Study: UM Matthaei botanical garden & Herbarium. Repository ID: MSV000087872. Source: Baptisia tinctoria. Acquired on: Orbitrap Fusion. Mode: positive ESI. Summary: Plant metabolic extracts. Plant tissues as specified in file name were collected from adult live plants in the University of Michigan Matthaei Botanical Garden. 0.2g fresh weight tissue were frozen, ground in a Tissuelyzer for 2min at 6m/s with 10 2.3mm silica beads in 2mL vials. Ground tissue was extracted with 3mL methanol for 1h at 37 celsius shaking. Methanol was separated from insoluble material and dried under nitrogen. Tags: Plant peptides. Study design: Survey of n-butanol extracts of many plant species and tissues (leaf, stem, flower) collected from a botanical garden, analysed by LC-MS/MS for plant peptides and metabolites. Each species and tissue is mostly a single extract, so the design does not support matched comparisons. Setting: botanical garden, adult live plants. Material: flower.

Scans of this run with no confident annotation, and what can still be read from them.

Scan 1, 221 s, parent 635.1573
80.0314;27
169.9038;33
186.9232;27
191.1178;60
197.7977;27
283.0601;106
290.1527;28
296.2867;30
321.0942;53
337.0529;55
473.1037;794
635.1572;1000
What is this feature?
C27H32NaO16+; most likely C27H32O16 as [M+Na]+. No structure assigned.

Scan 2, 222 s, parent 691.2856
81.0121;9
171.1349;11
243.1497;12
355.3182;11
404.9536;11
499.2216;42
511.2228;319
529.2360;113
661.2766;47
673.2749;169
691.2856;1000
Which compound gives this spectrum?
Formula candidates: C37H43N2O11+ (82% of fragment height). The first would be C37H42N2O11 as [M+H]+. Under C37H43N2O11+: peaks explained: 673.2749 C37H41N2O10+, 661.2766 C36H41N2O10+, 529.2360 C36H33O4+, 511.2228 C31H31N2O5+, 499.2216 C30H31N2O5+. Losses from the precursor: H2O to 673.2749, CH2O to 661.2766, C6H12O6 to 511.2228.

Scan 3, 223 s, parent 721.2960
182.2116;20
341.3523;24
529.2375;79 "C36H33O4+"
541.2328;639 "C32H33N2O6+"
559.2441;335 "C32H35N2O7+"
663.8288;24
691.2862;33 "C37H43N2O11+ loss of CH2O"
703.2846;60 "C38H43N2O11+ loss of H2O"
721.2961;1000 "C38H45N2O12+ (precursor)"
What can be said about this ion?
Ion formula probably C38H45N2O12+.

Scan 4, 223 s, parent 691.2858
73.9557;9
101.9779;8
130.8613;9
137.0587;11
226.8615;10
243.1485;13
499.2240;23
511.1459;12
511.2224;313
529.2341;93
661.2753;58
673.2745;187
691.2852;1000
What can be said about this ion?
Formula candidates: C37H43N2O11+ (80% of fragment height). The first would be C37H42N2O11 as [M+H]+. Under C37H43N2O11+: peaks explained: 673.2745 C37H41N2O10+, 661.2753 C36H41N2O10+, 529.2341 C31H33N2O6+, 511.2224 C31H31N2O5+, 499.2240 C30H31N2O5+, 243.1485 C15H19N2O+. Losses from the precursor: H2O to 673.2745, CH2O to 661.2753, C6H10O5 to 529.2341, C6H12O6 to 511.2224.

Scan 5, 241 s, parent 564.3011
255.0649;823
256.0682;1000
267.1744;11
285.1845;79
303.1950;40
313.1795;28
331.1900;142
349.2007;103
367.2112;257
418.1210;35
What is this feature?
Ion formula C26H46NO12+; adduct and structure open. This scan alone may not settle the call.

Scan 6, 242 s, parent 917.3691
270.1792;32
300.7987;33
307.0592;47 "C18H11O5+"
467.4892;30
469.1121;84 "C24H21O10+"
539.2194;65
540.2305;50
541.2336;43
725.3074;78
737.3074;259
757.2192;36 "C37H38N2NaO14+"
769.7422;31
899.3512;185
917.3699;1000 "C46H58N2NaO16+ (precursor)"
Which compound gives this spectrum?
Ion formula probably C46H58N2NaO16+. Another ion of the same compound would help confirm this.

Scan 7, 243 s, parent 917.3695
193.8777;28
271.0592;31 "C15H11O5+"
337.0703;29 "C19H13O6+"
337.1154;41 "C17H18N2NaO4+"
469.1076;62
539.2180;99
540.2269;93 "C20H39NNaO14+"
541.2354;51
557.2291;36
725.3090;32
737.3054;226 "C40H46N2NaO10+"
777.3989;30
899.3593;194 "C46H56N2NaO15+ loss of H2O"
917.3694;1000 "C46H58N2NaO16+ (precursor)"
Which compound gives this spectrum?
Ion formula probably C46H58N2NaO16+. Another ion of the same compound would help confirm this.

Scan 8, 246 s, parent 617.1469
102.8594;8
123.9235;8
184.0504;6
186.9241;8
217.8137;9
255.9529;8
309.0369;113 "C15H10NaO6+"
331.1001;129 "C12H20NaO9+"
471.7750;7
597.4810;8
617.1476;1000 "C27H30NaO15+ (precursor)"
Which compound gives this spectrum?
Tentatively Kaempferol-7-O-neohesperidoside, CC1OC(OC2C(Oc3cc(O)c4c(=O)c(O)c(-c5ccc(O)cc5)oc4c3)OC(CO)C(O)C2O)C(O)C(O)C1O or a related isomer (C27H30O15, [M+Na]+).
Possible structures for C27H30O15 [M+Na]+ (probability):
- Kaempferol-7-O-neohesperidoside, CC1OC(OC2C(Oc3cc(O)c4c(=O)c(O)c(-c5ccc(O)cc5)oc4c3)OC(CO)C(O)C2O)C(O)C(O)C1O (49%)
- Datiscetin-3-O-rutinoside, CC1OC(OCC2OC(Oc3c(-c4ccccc4O)oc4cc(O)cc(O)c4c3=O)C(O)C(O)C2O)C(O)C(O)C1O (16%)
- CC1OC(Oc2cc(O)c3c(=O)c(O)c(-c4ccc(O)cc4)oc3c2)C(O)C(OC2OC(CO)C(O)C(O)C2O)C1O (13%)
- CC1OC(OCC2OC(Oc3cc(O)cc4oc(-c5ccc(O)cc5)c(O)c(=O)c34)C(O)C(O)C2O)C(O)C(O)C1O (5%)
- not listed (17%)

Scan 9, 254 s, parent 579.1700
71.0498;45 "C4H7O+"
85.0289;72 "C4H5O2+"
127.0390;12
129.0544;25
167.0700;46 "C9H11O3+"
191.1178;12
233.0811;11
255.0654;11
271.0598;1000 "C15H11O5+"
285.0752;145 "C16H13O5+"
287.0541;25
387.1443;31
417.1530;16
433.1131;170 "C21H21O10+"
Which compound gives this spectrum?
Tentatively Isorhoifolin, CC1OC(OCC2OC(Oc3cc(O)c4c(=O)cc(-c5ccc(O)cc5)oc4c3)C(O)C(O)C2O)C(O)C(O)C1O or a related isomer (C27H30O14, [M+H]+).

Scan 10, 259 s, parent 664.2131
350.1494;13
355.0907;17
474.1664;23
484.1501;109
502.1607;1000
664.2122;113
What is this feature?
Losses from the precursor: C6H10O5 to 502.1607, C6H12O6 to 484.1501.

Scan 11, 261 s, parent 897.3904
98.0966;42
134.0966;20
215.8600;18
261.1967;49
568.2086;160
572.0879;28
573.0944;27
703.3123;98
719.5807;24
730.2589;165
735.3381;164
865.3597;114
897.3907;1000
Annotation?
Losses from the precursor: C6H10O5 to 735.3381. Small ions: 134.0966 C9H12N+, 98.0966 C6H12N+.

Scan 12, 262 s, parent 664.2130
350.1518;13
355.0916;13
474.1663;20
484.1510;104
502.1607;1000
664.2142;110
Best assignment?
Losses from the precursor: C6H10O5 to 502.1607, C6H12O6 to 484.1510.

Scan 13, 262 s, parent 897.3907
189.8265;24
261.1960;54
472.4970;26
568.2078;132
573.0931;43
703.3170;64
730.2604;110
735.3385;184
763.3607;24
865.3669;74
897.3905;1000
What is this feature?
Losses from the precursor: CH4O to 865.3669, C6H10O5 to 735.3385.

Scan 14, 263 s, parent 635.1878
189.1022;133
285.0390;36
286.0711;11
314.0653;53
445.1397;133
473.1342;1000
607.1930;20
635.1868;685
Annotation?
Ion formula probably C35H32NaO10+. Another ion of the same compound would help confirm this.

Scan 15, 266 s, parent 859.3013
203.1065;220 "C13H15O2+"
229.1219;203 "C15H17O2+"
247.1326;626 "C15H19O3+"
325.0702;249 "C18H13O6+"
337.0703;397 "C19H13O6+"
355.0809;691 "C19H15O7+"
379.0812;501 "C21H15O7+"
403.0819;218 "C23H15O7+"
421.0915;898 "C23H17O8+"
439.1024;348 "C23H19O9+"
457.1129;1000 "C23H21O10+"
475.1234;345 "C23H23O11+"
523.1228;463 "C27H23O11+"
703.2382;218
What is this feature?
C42H51O19+; most likely C42H50O19 as [M+H]+. No structure assigned.

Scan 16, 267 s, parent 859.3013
229.1225;244 "C15H17O2+"
247.1328;646 "C15H19O3+"
325.0706;271 "C18H13O6+"
337.0703;479 "C19H13O6+"
355.0811;578 "C19H15O7+"
379.0804;418 "C21H15O7+"
391.0797;215
403.0811;294 "C23H15O7+"
421.0915;1000 "C23H17O8+"
439.1021;421 "C23H19O9+"
457.1129;921 "C23H21O10+"
475.1238;360 "C23H23O11+"
523.1230;526 "C27H23O11+"
703.2383;207
What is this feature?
C42H51O19+; most likely C42H50O19 as [M+H]+. No structure assigned.

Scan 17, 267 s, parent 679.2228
85.0290;111 "C4H5O2+"
97.0286;26
127.0393;35
145.0496;25
271.0589;64
283.0603;18
295.0600;63 "C17H11O5+"
337.1067;1000 "C20H17O5+"
355.1167;35
379.1176;36
445.1145;51
457.1116;18
499.1598;897 "C26H27O10+"
517.1680;25
What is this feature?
Tentatively Luteone 4',7-O-diglucoside, CC(C)=CCc1c(OC2OC(CO)C(O)C(O)C2O)cc2occ(-c3ccc(OC4OC(CO)C(O)C(O)C4O)cc3O)c(=O)c2c1O or a related isomer (C32H38O16, [M+H]+). Likely class: Isoflavonoids.

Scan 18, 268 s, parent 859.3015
229.1221;245 "C15H17O2+"
247.1325;490 "C15H19O3+"
325.0704;166 "C18H13O6+"
337.0703;404 "C19H13O6+"
355.0806;553 "C19H15O7+"
379.0811;389 "C21H15O7+"
403.0797;237
421.0915;1000 "C23H17O8+"
439.1026;302 "C23H19O9+"
457.1133;777 "C23H21O10+"
475.1244;315 "C23H23O11+"
523.1227;509 "C27H23O11+"
541.1337;164 "C27H25O12+"
703.2395;240
Identity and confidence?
C42H51O19+; most likely C42H50O19 as [M+H]+. No structure assigned.

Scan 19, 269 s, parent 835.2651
107.0496;31
137.0960;100 "C9H13O+"
147.0800;45 "C10H11O+"
161.0961;258 "C11H13O+"
165.0910;472 "C10H13O2+"
173.0444;19
189.0913;64 "C12H13O2+"
197.1180;18
207.1015;333 "C12H15O3+"
225.1121;68 "C12H17O4+"
287.0549;1000 "C15H11O6+"
369.1540;59 "C18H25O8+"
387.1662;45
449.1084;116 "C21H21O11+"
Annotation?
C39H47O20+; most likely C39H46O20 as [M+H]+. No structure assigned.

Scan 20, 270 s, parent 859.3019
203.1065;275 "C13H15O2+"
229.1224;178 "C15H17O2+"
247.1326;1000 "C15H19O3+"
271.0594;475 "C15H11O5+"
337.0694;251
355.0810;487 "C19H15O7+"
379.0816;322 "C21H15O7+"
409.1832;218
421.0919;792 "C23H17O8+"
439.1012;203 "C23H19O9+"
457.1123;555 "C23H21O10+"
475.1228;325 "C23H23O11+"
523.1245;325 "C27H23O11+"
703.2329;174
Identity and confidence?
C42H51O19+; most likely C42H50O19 as [M+H]+. No structure assigned.

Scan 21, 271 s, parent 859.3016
93.0703;119 "C7H9+"
201.1273;121 "C14H17O+"
203.1066;194 "C13H15O2+"
229.1222;164 "C15H17O2+"
247.1326;493 "C15H19O3+"
325.0703;339 "C18H13O6+"
337.0704;271 "C19H13O6+"
355.0809;511 "C19H15O7+"
379.0808;444 "C21H15O7+"
403.0807;130 "C23H15O7+"
409.0915;273 "C22H17O8+"
421.0916;330 "C23H17O8+"
439.1022;282 "C23H19O9+"
457.1127;1000 "C23H21O10+"
Which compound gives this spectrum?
C42H51O19+; most likely C42H50O19 as [M+H]+. No structure assigned.

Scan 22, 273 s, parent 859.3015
93.0704;137 "C7H9+"
203.1066;216 "C13H15O2+"
229.1224;147 "C15H17O2+"
247.1329;446 "C15H19O3+"
325.0702;302 "C18H13O6+"
337.0706;259 "C19H13O6+"
355.0807;533 "C19H15O7+"
379.0811;455 "C21H15O7+"
403.0820;156 "C23H15O7+"
409.0924;273 "C22H17O8+"
421.0914;395 "C23H17O8+"
439.1013;271 "C23H19O9+"
457.1127;1000 "C23H21O10+"
523.1249;144 "C27H23O11+"
Annotation?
C42H51O19+; most likely C42H50O19 as [M+H]+. No structure assigned.

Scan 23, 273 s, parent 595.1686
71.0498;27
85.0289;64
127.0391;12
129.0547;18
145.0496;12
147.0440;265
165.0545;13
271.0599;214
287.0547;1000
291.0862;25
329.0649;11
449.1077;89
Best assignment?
Formula candidates: C24H35O15S+ (92% of fragment height). Small ions: 85.0289 C4H5O2+.

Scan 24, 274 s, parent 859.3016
247.1327;428 "C15H19O3+"
337.0703;328 "C19H13O6+"
355.0809;498 "C19H15O7+"
379.0811;367 "C21H15O7+"
391.0807;166 "C22H15O7+"
403.0807;228 "C23H15O7+"
421.0913;1000 "C23H17O8+"
439.1022;220 "C23H19O9+"
457.1126;491 "C23H21O10+"
475.1232;358 "C23H23O11+"
481.1122;154 "C25H21O10+"
523.1236;477 "C27H23O11+"
541.1336;132 "C27H25O12+"
703.2385;194
Which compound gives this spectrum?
C42H51O19+; most likely C42H50O19 as [M+H]+. No structure assigned.

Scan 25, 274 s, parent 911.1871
153.0183;86 "C7H5O4+"
271.0589;24
273.0386;195 "C14H9O6+"
285.0392;161 "C15H9O6+"
287.0552;125 "C15H11O6+"
297.0392;599 "C16H9O6+"
302.0406;34
303.0495;451 "C15H11O7+"
405.0591;56
435.0697;136 "C23H15O9+"
541.0753;65 "C29H17O11+"
569.0709;374 "C30H17O12+"
587.0815;1000 "C30H19O13+"
749.1329;26
Best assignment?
C42H39O23+; most likely C42H38O23 as [M+H]+. No structure assigned. Likely class: Flavonoids.

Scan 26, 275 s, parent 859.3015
247.1326;415 "C15H19O3+"
337.0703;303 "C19H13O6+"
355.0808;514 "C19H15O7+"
379.0807;374 "C21H15O7+"
391.0805;172 "C22H15O7+"
403.0807;233 "C23H15O7+"
421.0915;1000 "C23H17O8+"
439.1018;237 "C23H19O9+"
457.1126;498 "C23H21O10+"
475.1231;396 "C23H23O11+"
481.1125;145 "C25H21O10+"
523.1234;478 "C27H23O11+"
541.1342;141 "C27H25O12+"
703.2378;189
Annotation?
C42H51O19+; most likely C42H50O19 as [M+H]+. No structure assigned.

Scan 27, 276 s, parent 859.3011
247.1331;349 "C15H19O3+"
337.0706;326 "C19H13O6+"
355.0811;458 "C19H15O7+"
379.0814;342 "C21H15O7+"
391.0810;161 "C22H15O7+"
403.0801;231 "C23H15O7+"
421.0916;1000 "C23H17O8+"
439.1012;225 "C23H19O9+"
457.1131;452 "C23H21O10+"
475.1227;363 "C23H23O11+"
481.1114;164
523.1230;580 "C27H23O11+"
541.1297;163
703.2426;207 "C31H43O18+"
Annotation?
C42H51O19+; most likely C42H50O19 as [M+H]+. No structure assigned.

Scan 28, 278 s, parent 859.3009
229.1214;139 "C15H17O2+"
247.1326;357 "C15H19O3+"
337.0704;232 "C19H13O6+"
355.0802;557 "C19H15O7+"
379.0791;382
391.0808;177 "C22H15O7+"
403.0811;205 "C23H15O7+"
421.0915;1000 "C23H17O8+"
439.1021;248 "C23H19O9+"
457.1114;552
475.1212;437
523.1247;426 "C27H23O11+"
541.1361;135
703.2352;235
Which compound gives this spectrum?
C42H51O19+; most likely C42H50O19 as [M+H]+. No structure assigned.

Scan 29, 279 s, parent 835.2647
107.0494;22
137.0961;98 "C9H13O+"
147.0803;36
161.0960;239 "C11H13O+"
165.0910;396 "C10H13O2+"
179.1063;22
189.0910;53 "C12H13O2+"
197.1169;18
207.1015;264 "C12H15O3+"
225.1122;57 "C12H17O4+"
287.0548;1000 "C15H11O6+"
369.1537;44 "C18H25O8+"
387.1650;28
449.1075;135 "C21H21O11+"
Annotation?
C39H47O20+; most likely C39H46O20 as [M+H]+. No structure assigned.
